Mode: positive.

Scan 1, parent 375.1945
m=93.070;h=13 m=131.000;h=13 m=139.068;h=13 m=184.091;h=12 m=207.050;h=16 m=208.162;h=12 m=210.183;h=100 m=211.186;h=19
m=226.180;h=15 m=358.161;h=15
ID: Small ions: 93.070 C7H9+. RT = 274 s

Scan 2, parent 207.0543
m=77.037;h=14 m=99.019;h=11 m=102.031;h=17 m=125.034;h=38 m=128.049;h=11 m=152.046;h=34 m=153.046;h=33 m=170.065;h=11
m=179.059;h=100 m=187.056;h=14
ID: Best ion formula, uncertain: C13H7N2O+. Much of the strong signal is not assigned to this ion. RT = 277 s

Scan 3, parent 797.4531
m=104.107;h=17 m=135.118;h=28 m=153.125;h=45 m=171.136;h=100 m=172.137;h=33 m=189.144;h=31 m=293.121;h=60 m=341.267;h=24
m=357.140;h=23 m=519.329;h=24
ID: Small ions: 104.107 C5H14NO+. Commonly read as 104.107 (choline), though other structures fit. RT = 387 s

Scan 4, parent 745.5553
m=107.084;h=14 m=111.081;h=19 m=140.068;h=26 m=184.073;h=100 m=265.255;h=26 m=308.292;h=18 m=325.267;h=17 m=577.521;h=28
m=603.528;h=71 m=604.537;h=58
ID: Losses from the precursor: C2H8NO4P to 604.537. RT = 464 s

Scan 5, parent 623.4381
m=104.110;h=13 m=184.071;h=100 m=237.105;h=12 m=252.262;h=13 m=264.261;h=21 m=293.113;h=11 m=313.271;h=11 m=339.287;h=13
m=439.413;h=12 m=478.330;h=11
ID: Tentatively the lipid PC 23:1 (C31H60NO8P, [M+NH4]+). RT = 494 s.
Peak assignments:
478.330 = C24H49NO6P+
339.287 = C21H39O3+
313.271 = C19H37O3+

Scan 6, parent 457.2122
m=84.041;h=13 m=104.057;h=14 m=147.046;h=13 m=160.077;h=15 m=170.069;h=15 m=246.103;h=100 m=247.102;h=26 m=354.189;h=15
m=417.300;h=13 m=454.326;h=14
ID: Unassigned. RT = 567 s

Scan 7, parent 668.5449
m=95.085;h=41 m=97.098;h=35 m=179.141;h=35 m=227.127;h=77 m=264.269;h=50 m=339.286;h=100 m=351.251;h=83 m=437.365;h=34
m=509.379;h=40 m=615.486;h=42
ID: Best ion formula, uncertain: C39H74NO7+. RT = 600 s

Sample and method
Study organism: Homo sapiens
Mass spectrometer: maXis
Preparation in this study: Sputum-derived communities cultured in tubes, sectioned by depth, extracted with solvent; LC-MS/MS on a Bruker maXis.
Material: sputum culture section
Treatment: untreated
Title: 3D WinCF Tubes
Tags: cystic fibrosis
MassIVE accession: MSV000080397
